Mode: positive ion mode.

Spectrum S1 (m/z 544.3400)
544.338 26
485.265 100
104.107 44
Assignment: Likely the lipid LPC 20:4 (C28H50NO7P, [M+H]+). Eluted at 467 s.
Peak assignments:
- 104.107: C5H14NO+
- 485.265: C25H42O7P+ (C3H9N lost)
- 544.338: precursor

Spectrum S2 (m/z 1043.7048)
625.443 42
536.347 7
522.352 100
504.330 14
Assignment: Ion formula C52H105N2O14P2+; adduct and structure open. A better scan would help confirm this. Some main peaks are unassigned, so the spectrum may be mixed. Eluted at 471 s.

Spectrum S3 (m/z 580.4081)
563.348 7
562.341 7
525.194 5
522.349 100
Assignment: Best ion formula, uncertain: C28H59N3O7P+. A better scan would help confirm this. Some main peaks are unassigned, so the spectrum may be mixed. Eluted at 472 s.

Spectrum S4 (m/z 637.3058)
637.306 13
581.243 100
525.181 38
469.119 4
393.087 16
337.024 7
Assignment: Best ion formula, uncertain: C33H51O8P2+. Another ion of the same compound would help confirm this. Eluted at 476 s.
Peak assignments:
- 337.024: C11H15O8P2+
- 393.087: C15H23O8P2+
- 469.119: C21H27O8P2+
- 525.181: C25H35O8P2+
- 581.243: C29H43O8P2+ (C4H8 lost)
- 637.306: precursor

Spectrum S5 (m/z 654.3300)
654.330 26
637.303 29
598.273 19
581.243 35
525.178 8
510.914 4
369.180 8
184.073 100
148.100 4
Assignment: Best ion formula, uncertain: C33H54NO8P2+. Eluted at 477 s.
Peak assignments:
- 184.073: C5H15NO4P+
- 525.178: C25H35O8P2+
- 581.243: C29H43O8P2+ (C4H11N lost)
- 637.303: C33H51O8P2+ (NH3 lost)
- 654.330: precursor

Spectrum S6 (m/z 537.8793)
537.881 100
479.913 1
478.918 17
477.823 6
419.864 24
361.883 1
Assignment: Likely inorganic or metal-containing ion. A better scan would help confirm this. Eluted at 479 s.

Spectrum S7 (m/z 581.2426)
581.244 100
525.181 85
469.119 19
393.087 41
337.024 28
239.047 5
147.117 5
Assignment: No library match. No formula scored well. Mass differences fit C4H8 to 525.181. Low-mass fragments fit 147.117 C11H15+. Eluted at 481 s.

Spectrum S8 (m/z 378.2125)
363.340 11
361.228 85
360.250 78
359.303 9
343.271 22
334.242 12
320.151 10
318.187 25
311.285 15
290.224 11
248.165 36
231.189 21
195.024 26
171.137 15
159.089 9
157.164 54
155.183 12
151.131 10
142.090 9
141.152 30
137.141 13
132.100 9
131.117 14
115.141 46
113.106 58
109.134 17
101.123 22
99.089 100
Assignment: Best ion formula, uncertain: C17H32NO8+. A better scan would help confirm this. Eluted at 484 s.

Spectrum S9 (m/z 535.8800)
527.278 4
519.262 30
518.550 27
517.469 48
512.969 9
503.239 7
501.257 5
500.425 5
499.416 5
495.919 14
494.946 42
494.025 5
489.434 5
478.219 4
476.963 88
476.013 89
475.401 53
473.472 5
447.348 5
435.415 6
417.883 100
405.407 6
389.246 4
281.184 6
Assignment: Likely inorganic or metal-containing ion. A better scan would help confirm this. Eluted at 485 s.

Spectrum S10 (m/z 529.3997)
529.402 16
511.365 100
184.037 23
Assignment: Best ion formula, uncertain: C32H53N2O4+. A better scan would help confirm this. Eluted at 489 s.
Peak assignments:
- 511.365: C32H49NO4+•
- 529.402: precursor

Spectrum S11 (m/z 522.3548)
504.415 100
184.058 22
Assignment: Best ion formula, uncertain: C26H53NO7P+. A better scan would help confirm this. Some main peaks are unassigned, so the spectrum may be mixed. Eluted at 492 s.

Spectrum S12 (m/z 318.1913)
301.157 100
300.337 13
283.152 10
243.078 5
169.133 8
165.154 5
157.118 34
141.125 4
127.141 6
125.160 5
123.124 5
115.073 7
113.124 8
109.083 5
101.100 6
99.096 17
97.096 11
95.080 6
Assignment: Ion formula C15H28NO6+; adduct and structure open. A better scan would help confirm this. Some main peaks are unassigned, so the spectrum may be mixed. Eluted at 495 s.

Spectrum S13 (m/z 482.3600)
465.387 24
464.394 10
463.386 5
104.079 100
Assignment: Ion formula C24H53NO6P+; adduct and structure open. A better scan would help confirm this. Eluted at 497 s.

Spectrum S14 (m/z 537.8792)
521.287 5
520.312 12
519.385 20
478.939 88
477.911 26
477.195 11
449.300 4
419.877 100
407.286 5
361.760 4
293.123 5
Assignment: Likely inorganic or metal-containing ion. A better scan would help confirm this. Eluted at 502 s.

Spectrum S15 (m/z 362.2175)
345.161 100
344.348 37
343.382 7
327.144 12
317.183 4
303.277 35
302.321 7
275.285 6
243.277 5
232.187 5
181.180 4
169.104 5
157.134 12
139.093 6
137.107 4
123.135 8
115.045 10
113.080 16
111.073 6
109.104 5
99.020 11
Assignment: Ion formula C17H32NO7+; adduct and structure open. A better scan would help confirm this. Eluted at 506 s.

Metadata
Organism: Homo sapiens
Acquired on: LTQ Velos ETD
Material: blood plasma
Clinical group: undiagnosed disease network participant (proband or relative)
Method: LC-MS/MS lipidomics, positive mode
Project: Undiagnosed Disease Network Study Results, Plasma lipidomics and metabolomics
